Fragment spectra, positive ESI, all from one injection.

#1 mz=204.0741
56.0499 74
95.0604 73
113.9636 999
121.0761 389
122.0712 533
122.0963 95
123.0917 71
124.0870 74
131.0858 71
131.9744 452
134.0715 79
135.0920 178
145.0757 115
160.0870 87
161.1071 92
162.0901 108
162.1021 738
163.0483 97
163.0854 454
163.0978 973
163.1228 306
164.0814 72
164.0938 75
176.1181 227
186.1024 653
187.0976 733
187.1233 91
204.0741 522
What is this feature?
Not annotated. Retention time: 704 s.

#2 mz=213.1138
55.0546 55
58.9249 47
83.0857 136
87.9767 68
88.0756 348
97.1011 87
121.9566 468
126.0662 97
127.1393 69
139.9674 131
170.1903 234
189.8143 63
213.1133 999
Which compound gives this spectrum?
Ion formula probably C12H13N4+. This ion alone may not settle the call. Retention time: 616 s.

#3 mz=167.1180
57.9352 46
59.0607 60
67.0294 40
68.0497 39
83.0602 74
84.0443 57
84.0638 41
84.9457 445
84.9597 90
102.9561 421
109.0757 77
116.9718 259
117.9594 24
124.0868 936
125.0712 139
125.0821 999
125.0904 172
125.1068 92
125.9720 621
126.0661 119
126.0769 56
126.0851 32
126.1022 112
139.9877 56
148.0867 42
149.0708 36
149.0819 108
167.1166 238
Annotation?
Ion formula probably C9H15N2O+. This spectrum alone may not be enough to confirm it. Retention time: 647 s.

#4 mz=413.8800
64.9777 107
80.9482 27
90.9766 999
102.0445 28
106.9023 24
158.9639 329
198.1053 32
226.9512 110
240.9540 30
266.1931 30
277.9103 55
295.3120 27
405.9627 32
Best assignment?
Likely inorganic or metal-containing ion. Retention time: 710 s.

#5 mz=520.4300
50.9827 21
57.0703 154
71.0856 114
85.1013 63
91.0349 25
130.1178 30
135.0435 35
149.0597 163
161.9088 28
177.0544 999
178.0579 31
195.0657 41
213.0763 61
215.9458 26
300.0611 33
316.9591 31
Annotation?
Unknown. Retention time: 614 s.

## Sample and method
Source given for the study: food fermentation metagenome
MS platform: Q Exactive
Preparation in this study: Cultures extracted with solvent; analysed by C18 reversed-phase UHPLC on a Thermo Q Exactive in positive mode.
Method: C18 RP-UHPLC positive, Q Exactive
Data set: cheese cultures - Jan 2018
Tags: cheese, bacteria, fungi, untargeted
